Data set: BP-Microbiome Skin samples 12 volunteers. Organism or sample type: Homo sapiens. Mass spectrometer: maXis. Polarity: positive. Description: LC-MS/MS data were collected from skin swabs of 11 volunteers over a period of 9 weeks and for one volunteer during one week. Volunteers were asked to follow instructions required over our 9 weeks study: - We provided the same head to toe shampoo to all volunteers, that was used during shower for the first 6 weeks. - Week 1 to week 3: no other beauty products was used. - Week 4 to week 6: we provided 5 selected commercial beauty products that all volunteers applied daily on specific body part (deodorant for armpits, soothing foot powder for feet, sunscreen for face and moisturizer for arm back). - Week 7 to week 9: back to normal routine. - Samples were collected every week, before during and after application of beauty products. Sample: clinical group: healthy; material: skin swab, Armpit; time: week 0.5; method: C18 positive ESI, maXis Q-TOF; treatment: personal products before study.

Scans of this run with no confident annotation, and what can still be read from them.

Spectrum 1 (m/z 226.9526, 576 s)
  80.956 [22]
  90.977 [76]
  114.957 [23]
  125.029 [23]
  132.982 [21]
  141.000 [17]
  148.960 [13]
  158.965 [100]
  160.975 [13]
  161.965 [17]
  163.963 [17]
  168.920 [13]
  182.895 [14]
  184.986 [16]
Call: Likely salt cluster ion: C3H3O6Na4+. This scan alone may not settle the call.

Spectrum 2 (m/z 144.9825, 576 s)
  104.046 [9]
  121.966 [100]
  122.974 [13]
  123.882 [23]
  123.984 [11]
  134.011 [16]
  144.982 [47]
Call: Best ion formula, uncertain: C5H2N2NaS+. This scan alone may not settle the call. Much of the strong signal is not assigned to this ion.

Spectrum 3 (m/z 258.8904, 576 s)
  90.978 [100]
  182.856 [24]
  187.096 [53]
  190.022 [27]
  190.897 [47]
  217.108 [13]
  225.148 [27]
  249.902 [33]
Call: Reads as inorganic or metal-containing ion. This scan alone may not settle the call.

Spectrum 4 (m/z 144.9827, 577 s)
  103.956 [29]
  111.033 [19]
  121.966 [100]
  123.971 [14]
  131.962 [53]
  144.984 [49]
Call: Best ion formula, uncertain: C5H2N2NaS+. This scan alone may not settle the call. Much of the strong signal is not assigned to this ion.

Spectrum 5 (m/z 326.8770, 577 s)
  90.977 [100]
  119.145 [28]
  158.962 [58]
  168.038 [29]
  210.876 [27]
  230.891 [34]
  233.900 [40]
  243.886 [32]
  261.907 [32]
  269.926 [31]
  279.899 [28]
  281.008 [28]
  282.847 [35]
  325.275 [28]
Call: Reads as inorganic or metal-containing ion. This scan alone may not settle the call.

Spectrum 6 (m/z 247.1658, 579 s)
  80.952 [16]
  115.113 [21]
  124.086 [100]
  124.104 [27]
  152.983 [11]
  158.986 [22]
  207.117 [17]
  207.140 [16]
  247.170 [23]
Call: Best ion formula, uncertain: C12H19N6+. This scan alone may not settle the call.

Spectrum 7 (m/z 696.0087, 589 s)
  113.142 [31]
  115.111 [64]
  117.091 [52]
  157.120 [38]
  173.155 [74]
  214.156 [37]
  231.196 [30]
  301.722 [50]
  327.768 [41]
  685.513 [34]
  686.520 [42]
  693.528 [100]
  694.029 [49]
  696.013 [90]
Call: Fragments with one fitting formula: 173.155 C10H21O2+.

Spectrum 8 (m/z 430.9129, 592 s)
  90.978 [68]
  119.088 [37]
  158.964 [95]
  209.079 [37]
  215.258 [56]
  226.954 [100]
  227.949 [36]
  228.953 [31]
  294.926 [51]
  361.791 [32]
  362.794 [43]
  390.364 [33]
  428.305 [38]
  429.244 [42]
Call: Reads as inorganic or metal-containing ion. This scan alone may not settle the call.

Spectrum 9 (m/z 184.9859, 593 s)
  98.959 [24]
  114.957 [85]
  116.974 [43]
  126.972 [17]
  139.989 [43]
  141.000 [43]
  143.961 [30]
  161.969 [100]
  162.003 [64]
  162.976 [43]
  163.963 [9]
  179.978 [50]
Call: Reads as inorganic or metal-containing ion. This scan alone may not settle the call.

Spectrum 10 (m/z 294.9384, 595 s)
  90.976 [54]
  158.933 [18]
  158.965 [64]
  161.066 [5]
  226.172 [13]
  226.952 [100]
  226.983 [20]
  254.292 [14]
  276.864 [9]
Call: Likely salt cluster ion: C4O4F6Na3+.

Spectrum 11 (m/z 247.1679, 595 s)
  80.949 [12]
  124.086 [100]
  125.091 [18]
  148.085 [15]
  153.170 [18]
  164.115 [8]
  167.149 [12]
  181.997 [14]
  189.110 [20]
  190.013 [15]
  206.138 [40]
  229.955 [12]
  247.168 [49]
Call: Best ion formula, uncertain: C12H19N6+. This scan alone may not settle the call.

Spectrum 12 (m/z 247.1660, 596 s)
  124.087 [100] [C6H10N3+]
  124.993 [7]
  125.088 [19]
  125.910 [12]
  148.087 [17] [C8H10N3+ (C4H9N3 lost)]
  149.086 [15]
  164.913 [5]
  189.110 [10]
  190.140 [13]
  220.194 [15]
  230.136 [12]
  231.008 [17]
  247.166 [47] [C12H19N6+ precursor]
Call: Best ion formula, uncertain: C12H19N6+. This scan alone may not settle the call.

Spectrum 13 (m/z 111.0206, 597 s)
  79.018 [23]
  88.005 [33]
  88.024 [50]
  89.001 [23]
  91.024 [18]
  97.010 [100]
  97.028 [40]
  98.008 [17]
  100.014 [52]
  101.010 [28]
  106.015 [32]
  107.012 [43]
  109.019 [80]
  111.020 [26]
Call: Best ion formula, uncertain: C2H8O3P+. This scan alone may not settle the call. Much of the strong signal is not assigned to this ion.

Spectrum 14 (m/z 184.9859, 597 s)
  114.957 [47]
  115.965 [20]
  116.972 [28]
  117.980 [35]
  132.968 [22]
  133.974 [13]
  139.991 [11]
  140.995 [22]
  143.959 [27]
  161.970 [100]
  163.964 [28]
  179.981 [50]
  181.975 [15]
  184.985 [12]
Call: Reads as inorganic or metal-containing ion.

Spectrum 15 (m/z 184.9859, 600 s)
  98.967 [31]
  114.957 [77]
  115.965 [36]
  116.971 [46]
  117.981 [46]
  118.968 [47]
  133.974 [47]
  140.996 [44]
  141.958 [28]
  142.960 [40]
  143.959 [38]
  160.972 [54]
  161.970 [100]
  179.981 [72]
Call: Reads as inorganic or metal-containing ion. This scan alone may not settle the call.
